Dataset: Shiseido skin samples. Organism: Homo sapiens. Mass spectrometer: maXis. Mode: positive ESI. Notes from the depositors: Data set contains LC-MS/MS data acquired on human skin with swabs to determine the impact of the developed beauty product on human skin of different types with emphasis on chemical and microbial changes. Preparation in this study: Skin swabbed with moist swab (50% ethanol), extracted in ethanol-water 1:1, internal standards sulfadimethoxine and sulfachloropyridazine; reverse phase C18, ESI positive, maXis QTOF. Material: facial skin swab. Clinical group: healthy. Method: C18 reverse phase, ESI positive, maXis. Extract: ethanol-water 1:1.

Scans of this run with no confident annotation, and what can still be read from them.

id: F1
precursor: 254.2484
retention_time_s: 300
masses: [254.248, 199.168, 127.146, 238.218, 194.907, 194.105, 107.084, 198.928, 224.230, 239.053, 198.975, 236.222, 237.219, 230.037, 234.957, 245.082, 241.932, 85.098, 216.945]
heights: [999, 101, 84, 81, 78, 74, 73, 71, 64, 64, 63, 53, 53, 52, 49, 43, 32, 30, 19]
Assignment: Ion formula probably C16H32NO+. Another ion of the same compound would help confirm this.

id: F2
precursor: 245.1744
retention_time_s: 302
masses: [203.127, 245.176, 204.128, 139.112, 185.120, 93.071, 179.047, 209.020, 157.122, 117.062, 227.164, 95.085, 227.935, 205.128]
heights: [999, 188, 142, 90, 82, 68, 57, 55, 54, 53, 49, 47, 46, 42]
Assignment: C13H25O4+; most likely C13H24O4 as [M+H]+. No structure assigned. This scan alone may not settle the call.

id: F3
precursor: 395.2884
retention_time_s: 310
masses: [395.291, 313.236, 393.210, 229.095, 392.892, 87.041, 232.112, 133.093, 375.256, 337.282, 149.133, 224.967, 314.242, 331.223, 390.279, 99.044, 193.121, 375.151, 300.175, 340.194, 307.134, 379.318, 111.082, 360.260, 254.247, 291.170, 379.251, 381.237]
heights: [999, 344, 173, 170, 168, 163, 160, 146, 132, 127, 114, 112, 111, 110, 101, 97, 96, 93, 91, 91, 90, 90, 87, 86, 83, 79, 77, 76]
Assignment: Ion formula probably C20H40N2NaO4+. Another ion of the same compound would help confirm this.

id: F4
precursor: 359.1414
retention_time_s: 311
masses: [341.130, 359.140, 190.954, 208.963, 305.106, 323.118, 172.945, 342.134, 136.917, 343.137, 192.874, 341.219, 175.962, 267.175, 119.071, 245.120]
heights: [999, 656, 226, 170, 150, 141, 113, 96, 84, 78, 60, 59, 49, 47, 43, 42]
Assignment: Neutral losses: H2O to 341.130, 2 H2O to 323.118.

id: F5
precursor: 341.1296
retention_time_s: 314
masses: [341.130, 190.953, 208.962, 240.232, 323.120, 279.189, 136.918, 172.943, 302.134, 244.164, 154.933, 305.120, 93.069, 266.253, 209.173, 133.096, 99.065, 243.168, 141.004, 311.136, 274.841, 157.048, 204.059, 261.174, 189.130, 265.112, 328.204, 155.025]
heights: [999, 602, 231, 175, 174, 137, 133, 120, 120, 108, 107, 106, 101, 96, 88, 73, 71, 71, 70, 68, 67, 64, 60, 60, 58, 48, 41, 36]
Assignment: Neutral losses: H2O to 323.120. Small ions: 133.096 C5H13N2O2+, 99.065 C3H7N4+.

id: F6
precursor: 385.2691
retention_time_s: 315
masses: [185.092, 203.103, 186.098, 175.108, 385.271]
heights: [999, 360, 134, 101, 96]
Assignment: Candidate ion formulas, none certain: C20H37N2O5+ (65% of fragment height).

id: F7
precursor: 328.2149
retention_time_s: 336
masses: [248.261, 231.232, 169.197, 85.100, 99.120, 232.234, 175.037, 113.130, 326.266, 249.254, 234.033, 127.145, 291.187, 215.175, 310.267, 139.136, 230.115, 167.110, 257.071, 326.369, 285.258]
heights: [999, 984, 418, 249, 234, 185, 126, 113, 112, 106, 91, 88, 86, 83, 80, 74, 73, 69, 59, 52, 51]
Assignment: Ion formula probably C14H34NO5S+. Another ion of the same compound would help confirm this.

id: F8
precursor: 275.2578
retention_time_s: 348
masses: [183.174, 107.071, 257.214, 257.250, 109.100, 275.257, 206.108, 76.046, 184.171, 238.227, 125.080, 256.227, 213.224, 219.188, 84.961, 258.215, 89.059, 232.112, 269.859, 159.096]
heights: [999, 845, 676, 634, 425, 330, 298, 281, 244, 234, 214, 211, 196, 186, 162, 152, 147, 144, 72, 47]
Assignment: Ion formula probably C16H35O3+. This scan alone may not settle the call. Some main peaks are unassigned, so the spectrum may be mixed.

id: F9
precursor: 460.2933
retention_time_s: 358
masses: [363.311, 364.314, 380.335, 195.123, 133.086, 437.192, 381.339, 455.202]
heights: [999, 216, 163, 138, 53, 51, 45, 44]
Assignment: [M+NH4]+ of C20H42O8S; a weak lead is CCCCCCCCCCCCOCCOCCOCCOCCOS(=O)(=O)O or something close to it. Class: Organic sulfuric acids and derivatives.
Candidates for C20H42O8S [M+NH4]+, with the chance of each: CCCCCCCCCCCCOCCOCCOCCOCCOS(=O)(=O)O, p=0.62; not listed, p=0.38

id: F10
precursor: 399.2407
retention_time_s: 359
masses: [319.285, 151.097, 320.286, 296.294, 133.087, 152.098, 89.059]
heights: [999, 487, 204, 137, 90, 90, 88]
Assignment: [M+H]+ of C18H38O7S; a weak lead is 2-[2-(2-dodecoxyethoxy)ethoxy]ethyl hydrogen sulfate, CCCCCCCCCCCCOCCOCCOCCOS(=O)(=O)O or something close to it. Class: Organic sulfuric acids and derivatives.
Candidates for C18H38O7S [M+H]+, with the chance of each: 2-[2-(2-dodecoxyethoxy)ethoxy]ethyl hydrogen sulfate, CCCCCCCCCCCCOCCOCCOCCOS(=O)(=O)O, p=0.56; not listed, p=0.44

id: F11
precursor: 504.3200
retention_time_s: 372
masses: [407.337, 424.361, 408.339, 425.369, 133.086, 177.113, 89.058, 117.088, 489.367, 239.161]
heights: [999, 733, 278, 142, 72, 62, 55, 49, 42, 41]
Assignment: [M+NH4]+ of C22H46O9S; a weak lead is C12-alkyl-5-ethoxy-sulfate, CCCCCCCCCCCCOCCOCCOCCOCCOCCOS(=O)(=O)O or something close to it.

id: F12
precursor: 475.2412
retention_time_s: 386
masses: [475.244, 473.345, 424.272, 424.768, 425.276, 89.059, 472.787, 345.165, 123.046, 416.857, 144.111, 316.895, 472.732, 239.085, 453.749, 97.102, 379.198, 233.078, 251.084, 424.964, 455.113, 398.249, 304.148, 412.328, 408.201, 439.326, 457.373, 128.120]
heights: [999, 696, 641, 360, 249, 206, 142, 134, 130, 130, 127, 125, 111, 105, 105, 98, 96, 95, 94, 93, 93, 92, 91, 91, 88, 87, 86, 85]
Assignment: Small ions: 97.102 C7H13+, 89.059 C4H9O2+. Often a marker: 89.059 (polyethylene glycol unit); isomers are possible.

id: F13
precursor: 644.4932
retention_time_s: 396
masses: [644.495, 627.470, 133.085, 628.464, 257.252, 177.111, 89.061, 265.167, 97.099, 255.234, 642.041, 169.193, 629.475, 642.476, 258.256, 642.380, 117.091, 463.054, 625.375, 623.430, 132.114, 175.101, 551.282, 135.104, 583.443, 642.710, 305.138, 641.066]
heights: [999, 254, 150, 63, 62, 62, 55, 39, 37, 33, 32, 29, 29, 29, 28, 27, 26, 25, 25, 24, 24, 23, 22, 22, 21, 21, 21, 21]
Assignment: Ion formula probably C32H70NO11+.

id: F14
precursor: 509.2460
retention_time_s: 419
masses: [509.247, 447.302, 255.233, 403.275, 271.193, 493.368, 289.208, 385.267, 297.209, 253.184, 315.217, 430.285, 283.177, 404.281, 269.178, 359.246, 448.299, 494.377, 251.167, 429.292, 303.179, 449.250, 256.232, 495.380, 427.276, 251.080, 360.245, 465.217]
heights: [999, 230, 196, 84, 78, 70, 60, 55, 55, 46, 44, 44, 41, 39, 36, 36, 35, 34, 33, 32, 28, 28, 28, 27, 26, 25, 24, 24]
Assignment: Neutral losses: SO3 to 429.292.

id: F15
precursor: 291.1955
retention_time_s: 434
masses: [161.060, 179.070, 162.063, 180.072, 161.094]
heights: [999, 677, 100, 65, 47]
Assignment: Likely Octinoxate, CCCCC(CC)COC(=O)C=Cc1ccc(OC)cc1 (C18H26O3, [M+H]+). Class: Cinnamic acids and derivatives. This scan alone may not settle the call.
Candidates for C18H26O3 [M+H]+, with the chance of each: Octinoxate, CCCCC(CC)COC(=O)C=Cc1ccc(OC)cc1, p=0.72; octyl 3-(4-methoxyphenyl)prop-2-enoate, CCCCCCCCOC(=O)C=Cc1ccc(OC)cc1, p=0.06; octan-2-yl (E)-3-(4-methoxyphenyl)prop-2-enoate, CCCCCCC(C)OC(=O)C=Cc1ccc(OC)cc1, p=0.03; not listed, p=0.19

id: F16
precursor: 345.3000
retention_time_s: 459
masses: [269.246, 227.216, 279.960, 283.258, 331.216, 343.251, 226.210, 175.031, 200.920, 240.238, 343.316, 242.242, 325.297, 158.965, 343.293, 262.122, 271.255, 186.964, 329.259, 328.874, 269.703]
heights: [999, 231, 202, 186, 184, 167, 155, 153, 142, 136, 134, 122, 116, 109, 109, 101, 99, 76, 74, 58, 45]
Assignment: Ion formula probably C20H41O4+. This scan alone may not settle the call. Some main peaks are unassigned, so the spectrum may be mixed.

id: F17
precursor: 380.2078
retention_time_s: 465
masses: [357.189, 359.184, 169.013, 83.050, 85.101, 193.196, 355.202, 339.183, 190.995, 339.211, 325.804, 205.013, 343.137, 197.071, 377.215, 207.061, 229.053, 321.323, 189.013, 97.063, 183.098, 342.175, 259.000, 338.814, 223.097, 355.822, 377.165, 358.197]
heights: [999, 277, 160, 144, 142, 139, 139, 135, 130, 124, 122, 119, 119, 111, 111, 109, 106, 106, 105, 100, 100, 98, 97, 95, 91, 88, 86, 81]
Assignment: Ion formula probably C20H30NO6+. Some main peaks are unassigned, so the spectrum may be mixed.

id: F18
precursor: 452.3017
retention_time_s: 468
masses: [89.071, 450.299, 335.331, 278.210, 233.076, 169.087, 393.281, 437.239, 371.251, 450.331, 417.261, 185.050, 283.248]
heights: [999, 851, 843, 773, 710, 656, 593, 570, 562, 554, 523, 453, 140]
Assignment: Neutral losses: H2O + NH3 to 417.261. Small ions: 89.071 C3H9N2O+.

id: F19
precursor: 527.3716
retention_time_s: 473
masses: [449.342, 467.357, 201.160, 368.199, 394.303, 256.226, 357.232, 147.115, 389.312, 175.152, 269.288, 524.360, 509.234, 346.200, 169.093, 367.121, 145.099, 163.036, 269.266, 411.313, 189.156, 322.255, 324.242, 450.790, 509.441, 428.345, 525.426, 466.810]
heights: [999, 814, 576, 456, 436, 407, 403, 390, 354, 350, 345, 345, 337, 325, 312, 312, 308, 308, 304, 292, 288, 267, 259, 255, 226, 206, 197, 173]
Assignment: Ion formula C33H51O5+; adduct and structure open. This scan alone may not settle the call. Some main peaks are unassigned, so the spectrum may be mixed.
